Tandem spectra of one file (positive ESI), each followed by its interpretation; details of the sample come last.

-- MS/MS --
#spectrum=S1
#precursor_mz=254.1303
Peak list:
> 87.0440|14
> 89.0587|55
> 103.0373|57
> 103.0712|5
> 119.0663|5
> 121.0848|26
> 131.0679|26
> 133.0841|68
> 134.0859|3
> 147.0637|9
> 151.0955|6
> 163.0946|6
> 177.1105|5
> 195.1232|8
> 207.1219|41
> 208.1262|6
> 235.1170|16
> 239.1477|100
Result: No confident match or formula. Eluted at 137 s.

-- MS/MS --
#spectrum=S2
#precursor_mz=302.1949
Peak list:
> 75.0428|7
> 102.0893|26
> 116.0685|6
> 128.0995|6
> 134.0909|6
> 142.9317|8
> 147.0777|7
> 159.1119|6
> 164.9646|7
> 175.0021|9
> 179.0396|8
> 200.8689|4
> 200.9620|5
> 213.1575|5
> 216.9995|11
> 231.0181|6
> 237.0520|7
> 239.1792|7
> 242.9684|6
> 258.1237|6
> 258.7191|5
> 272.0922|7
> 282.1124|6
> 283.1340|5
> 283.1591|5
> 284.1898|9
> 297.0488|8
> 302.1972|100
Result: Tentative composition C15H28NO5+. This scan alone may not settle the call. Eluted at 133 s.

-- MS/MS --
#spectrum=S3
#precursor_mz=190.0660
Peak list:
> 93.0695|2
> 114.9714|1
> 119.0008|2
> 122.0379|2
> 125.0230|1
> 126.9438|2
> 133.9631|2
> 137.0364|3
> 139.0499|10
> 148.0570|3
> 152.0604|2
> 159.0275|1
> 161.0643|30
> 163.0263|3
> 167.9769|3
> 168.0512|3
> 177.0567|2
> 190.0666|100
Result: No annotation. Eluted at 155 s.

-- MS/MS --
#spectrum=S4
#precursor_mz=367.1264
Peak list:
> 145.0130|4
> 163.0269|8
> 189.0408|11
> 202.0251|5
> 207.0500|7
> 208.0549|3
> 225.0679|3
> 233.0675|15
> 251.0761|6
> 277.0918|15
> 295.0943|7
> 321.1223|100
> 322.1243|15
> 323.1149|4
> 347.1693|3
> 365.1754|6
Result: Tentative composition C20H19N2O5+. This scan alone may not settle the call. Confidence 0.81. Eluted at 145 s.
Peak assignments: 189.0408: C10H7NO3+• | 233.0675: C12H11NO4+• | 295.0943: C18H15O4+ (C2H4N2O lost) | 321.1223: C19H17N2O3+ (CH2O2 lost)

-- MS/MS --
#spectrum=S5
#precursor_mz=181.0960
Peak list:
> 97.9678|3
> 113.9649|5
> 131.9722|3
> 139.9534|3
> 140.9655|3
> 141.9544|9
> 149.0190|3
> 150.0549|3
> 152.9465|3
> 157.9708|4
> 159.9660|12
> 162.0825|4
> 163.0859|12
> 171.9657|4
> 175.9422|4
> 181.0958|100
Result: Tentative composition C9H13N2O2+. This scan alone may not settle the call. Eluted at 72 s.

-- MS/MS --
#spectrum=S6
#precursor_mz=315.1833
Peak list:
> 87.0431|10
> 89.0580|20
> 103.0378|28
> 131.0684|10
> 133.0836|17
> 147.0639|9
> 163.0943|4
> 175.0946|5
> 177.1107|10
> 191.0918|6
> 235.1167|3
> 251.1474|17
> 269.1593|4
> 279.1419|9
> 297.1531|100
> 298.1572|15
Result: Probably not a sample metabolite as such: magnesium adduct ion, MgC15H31O3S+. Confidence 0.50. Eluted at 146 s.

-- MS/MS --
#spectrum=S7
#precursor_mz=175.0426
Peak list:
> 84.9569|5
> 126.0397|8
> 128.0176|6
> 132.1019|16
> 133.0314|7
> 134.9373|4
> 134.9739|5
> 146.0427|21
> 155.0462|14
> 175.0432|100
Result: Losses from the precursor: C2H2O to 133.0314. Eluted at 148 s.

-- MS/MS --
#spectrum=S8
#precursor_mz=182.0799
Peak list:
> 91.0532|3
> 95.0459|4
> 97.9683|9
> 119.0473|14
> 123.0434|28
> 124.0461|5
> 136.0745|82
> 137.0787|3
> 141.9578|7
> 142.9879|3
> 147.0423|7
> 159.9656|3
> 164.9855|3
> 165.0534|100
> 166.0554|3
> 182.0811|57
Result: Likely Tyrosine, NC(Cc1ccc(O)cc1)C(=O)O (C9H11NO3, [M+H]+). This scan alone may not settle the call. Confidence 0.85. Eluted at 36 s.
Structure candidates for C9H11NO3 [M+H]+, most likely first: 85% Tyrosine, NC(Cc1ccc(O)cc1)C(=O)O | 15% not listed
Peak assignments: 123.0434: C7H7O2+ (C2H5NO lost) | 136.0745: C8H10NO+ tyrosine immonium | 165.0534: C9H9O3+ (NH3 lost) | 182.0811: C9H12NO3+ precursor

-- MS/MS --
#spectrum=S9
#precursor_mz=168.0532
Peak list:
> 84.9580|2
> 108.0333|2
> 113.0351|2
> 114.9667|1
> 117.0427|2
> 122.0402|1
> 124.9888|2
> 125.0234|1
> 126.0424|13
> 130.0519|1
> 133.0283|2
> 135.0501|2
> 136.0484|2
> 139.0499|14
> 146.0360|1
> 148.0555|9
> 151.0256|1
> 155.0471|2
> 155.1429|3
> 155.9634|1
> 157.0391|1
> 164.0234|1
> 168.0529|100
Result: Losses from the precursor: C2H2O to 126.0424. Fragments with one fitting formula: 139.0499 C6H7N2O2+, 125.0234 C6H5O3+. Eluted at 146 s.

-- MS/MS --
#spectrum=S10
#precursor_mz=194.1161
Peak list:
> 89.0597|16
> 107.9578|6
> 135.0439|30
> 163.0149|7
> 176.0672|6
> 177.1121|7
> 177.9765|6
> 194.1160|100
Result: Ion formula C11H16NO2+; adduct and structure open. This scan alone may not settle the call. Confidence 0.98. Eluted at 118 s.
Peak assignments: 135.0439: C8H7O2+ (C3H9N lost) | 194.1160: C11H16NO2+ precursor

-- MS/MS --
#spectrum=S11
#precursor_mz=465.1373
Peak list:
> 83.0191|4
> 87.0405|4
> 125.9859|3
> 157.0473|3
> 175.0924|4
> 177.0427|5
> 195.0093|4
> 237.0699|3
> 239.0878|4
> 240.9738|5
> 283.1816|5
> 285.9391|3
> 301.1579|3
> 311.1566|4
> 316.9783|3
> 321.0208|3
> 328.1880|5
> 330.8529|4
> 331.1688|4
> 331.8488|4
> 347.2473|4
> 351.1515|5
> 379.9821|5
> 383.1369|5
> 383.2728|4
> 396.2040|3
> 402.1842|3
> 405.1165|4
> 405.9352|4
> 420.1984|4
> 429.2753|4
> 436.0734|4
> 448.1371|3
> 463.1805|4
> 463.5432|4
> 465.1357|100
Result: Tentative composition C20H26NaO11+. This scan alone may not settle the call. Eluted at 141 s.

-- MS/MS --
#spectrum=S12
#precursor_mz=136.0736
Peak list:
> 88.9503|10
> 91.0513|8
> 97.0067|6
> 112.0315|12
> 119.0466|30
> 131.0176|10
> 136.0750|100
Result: Losses from the precursor: NH3 to 119.0466, CH3NO to 91.0513. Eluted at 38 s.

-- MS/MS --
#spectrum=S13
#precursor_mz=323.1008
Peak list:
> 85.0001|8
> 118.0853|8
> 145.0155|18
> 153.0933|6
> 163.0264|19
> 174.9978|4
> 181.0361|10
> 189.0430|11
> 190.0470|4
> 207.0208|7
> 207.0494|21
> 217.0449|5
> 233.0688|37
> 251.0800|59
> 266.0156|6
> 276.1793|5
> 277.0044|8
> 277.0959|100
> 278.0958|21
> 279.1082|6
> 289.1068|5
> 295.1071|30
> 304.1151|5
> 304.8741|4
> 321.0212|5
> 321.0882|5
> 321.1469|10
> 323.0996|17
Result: Likely metal adduct ion. Confidence 0.51. Eluted at 135 s.

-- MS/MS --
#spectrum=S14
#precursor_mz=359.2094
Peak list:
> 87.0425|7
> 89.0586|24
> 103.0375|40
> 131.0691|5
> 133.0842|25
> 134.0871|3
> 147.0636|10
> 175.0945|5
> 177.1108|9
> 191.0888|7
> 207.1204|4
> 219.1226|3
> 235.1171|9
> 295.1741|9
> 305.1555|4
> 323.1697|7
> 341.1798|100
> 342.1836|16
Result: Probably not a sample metabolite as such: magnesium adduct ion, MgC17H35O4S+. Confidence 0.81. Eluted at 155 s.

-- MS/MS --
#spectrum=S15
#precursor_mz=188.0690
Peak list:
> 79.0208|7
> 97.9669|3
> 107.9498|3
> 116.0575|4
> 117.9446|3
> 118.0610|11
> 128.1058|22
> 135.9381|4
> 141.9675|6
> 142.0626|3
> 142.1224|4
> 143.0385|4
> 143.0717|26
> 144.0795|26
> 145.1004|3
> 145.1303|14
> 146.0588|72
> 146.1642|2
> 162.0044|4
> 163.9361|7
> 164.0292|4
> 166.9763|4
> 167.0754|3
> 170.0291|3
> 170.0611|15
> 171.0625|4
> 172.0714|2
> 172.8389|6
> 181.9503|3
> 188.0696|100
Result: Losses from the precursor: C2H2O to 146.0588, CO2 to 144.0795. Eluted at 131 s.

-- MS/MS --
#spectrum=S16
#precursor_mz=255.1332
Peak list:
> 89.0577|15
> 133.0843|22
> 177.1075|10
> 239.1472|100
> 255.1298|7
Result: Tentative composition C12H19N2O4+. This scan alone may not settle the call. Some main peaks are unassigned, so the spectrum may be mixed. Eluted at 134 s.

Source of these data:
Species: Homo sapiens
Mass spectrometer: maXis impact HD
Study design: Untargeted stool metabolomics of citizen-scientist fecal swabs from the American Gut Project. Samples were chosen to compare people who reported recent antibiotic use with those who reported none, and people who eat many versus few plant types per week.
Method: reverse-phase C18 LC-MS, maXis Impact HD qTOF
Material: stool (fecal swab)
Extract: 90% ethanol-water
Project: American Gut Phase 1 - Metabolomics
Repository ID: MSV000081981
